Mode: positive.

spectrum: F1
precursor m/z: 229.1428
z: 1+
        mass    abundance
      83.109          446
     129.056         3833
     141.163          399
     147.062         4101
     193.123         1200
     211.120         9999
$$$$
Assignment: The ion is C12H21O4+. A better scan would help confirm this. Some main peaks are unassigned, so the spectrum may be mixed. tR 423 s.

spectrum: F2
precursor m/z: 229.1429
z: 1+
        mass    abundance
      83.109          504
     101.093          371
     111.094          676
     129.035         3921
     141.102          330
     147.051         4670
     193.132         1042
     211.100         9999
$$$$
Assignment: Best ion formula, uncertain: C12H21O4+. A better scan would help confirm this. Some main peaks are unassigned, so the spectrum may be mixed. tR 420 s.

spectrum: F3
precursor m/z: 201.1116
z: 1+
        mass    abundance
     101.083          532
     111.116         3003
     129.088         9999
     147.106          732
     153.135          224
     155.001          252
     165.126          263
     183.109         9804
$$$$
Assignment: Best ion formula, uncertain: C10H17O4+. A better scan would help confirm this. Some main peaks are unassigned, so the spectrum may be mixed. tR 418 s.

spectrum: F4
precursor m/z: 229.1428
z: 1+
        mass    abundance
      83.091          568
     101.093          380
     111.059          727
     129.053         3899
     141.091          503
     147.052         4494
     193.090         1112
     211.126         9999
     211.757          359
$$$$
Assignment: Best ion formula, uncertain: C12H21O4+. A better scan would help confirm this. Some main peaks are unassigned, so the spectrum may be mixed. tR 419 s.

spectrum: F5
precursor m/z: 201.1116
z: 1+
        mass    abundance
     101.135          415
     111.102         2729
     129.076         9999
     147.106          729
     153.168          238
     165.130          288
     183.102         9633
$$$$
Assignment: Best ion formula, uncertain: C10H17O4+. A better scan would help confirm this. tR 413 s.

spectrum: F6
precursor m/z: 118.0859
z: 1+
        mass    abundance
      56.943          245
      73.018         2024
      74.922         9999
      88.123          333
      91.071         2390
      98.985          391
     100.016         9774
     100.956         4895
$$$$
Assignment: Best ion formula, uncertain: C5H12NO2+. A better scan would help confirm this. Some main peaks are unassigned, so the spectrum may be mixed. tR 416 s.

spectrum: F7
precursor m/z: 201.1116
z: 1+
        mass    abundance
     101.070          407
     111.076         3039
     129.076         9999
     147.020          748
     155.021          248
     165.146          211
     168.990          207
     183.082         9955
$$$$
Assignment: Best ion formula, uncertain: C10H17O4+. A better scan would help confirm this. Some main peaks are unassigned, so the spectrum may be mixed. tR 420 s.

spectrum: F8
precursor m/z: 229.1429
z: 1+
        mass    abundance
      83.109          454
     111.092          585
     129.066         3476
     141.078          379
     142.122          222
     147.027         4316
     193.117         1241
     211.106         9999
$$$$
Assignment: Best ion formula, uncertain: C12H21O4+. A better scan would help confirm this. Some main peaks are unassigned, so the spectrum may be mixed. tR 422 s.

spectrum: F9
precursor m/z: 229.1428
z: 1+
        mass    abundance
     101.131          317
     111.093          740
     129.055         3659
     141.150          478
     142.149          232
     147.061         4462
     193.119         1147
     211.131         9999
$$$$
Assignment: Best ion formula, uncertain: C12H21O4+. A better scan would help confirm this. tR 418 s.

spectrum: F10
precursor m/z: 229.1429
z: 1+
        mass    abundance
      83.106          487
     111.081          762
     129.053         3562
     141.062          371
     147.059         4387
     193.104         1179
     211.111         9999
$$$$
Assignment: The ion is C12H21O4+. A better scan would help confirm this. Some main peaks are unassigned, so the spectrum may be mixed. tR 417 s.

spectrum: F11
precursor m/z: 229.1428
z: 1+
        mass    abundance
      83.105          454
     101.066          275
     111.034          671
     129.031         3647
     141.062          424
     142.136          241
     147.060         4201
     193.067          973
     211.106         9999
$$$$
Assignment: The ion is C12H21O4+. A better scan would help confirm this. Some main peaks are unassigned, so the spectrum may be mixed. tR 414 s.

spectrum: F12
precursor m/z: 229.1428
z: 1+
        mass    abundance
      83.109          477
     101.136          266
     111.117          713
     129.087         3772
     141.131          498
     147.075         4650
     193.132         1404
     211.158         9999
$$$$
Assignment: Best ion formula, uncertain: C12H21O4+. A better scan would help confirm this. Some main peaks are unassigned, so the spectrum may be mixed. tR 424 s.

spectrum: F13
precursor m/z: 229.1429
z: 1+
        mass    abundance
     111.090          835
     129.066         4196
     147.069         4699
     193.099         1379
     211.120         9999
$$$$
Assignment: Best ion formula, uncertain: C12H21O4+. A better scan would help confirm this. Some main peaks are unassigned, so the spectrum may be mixed. tR 416 s.

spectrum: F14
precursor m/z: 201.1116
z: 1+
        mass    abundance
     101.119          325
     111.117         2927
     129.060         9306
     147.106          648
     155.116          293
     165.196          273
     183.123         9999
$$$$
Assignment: Best ion formula, uncertain: C10H17O4+. A better scan would help confirm this. Some main peaks are unassigned, so the spectrum may be mixed. tR 415 s.

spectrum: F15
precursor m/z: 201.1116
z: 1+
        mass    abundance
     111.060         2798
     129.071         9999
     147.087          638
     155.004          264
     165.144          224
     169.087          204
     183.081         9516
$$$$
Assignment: Best ion formula, uncertain: C10H17O4+. A better scan would help confirm this. Some main peaks are unassigned, so the spectrum may be mixed. tR 417 s.

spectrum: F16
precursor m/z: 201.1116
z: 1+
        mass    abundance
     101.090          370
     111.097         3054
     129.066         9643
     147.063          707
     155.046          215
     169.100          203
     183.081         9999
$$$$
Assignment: Best ion formula, uncertain: C10H17O4+. A better scan would help confirm this. Some main peaks are unassigned, so the spectrum may be mixed. tR 416 s.

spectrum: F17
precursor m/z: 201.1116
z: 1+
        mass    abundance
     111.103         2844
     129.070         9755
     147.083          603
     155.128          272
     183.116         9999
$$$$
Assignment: Best ion formula, uncertain: C10H17O4+. A better scan would help confirm this. tR 423 s.

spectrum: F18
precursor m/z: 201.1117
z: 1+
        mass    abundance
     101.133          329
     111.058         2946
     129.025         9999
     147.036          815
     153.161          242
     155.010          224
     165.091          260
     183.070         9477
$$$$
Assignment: Best ion formula, uncertain: C10H17O4+. A better scan would help confirm this. Some main peaks are unassigned, so the spectrum may be mixed. tR 421 s.

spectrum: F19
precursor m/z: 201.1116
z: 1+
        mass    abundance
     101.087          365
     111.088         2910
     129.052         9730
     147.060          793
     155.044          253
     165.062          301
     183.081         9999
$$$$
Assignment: Best ion formula, uncertain: C10H17O4+. A better scan would help confirm this. Some main peaks are unassigned, so the spectrum may be mixed. tR 422 s.

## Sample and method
Organism or sample type: Homo sapiens
Instrument: LTQ Orbitrap Velos (Thermo Scientific)
Material: maternal plasma
Title: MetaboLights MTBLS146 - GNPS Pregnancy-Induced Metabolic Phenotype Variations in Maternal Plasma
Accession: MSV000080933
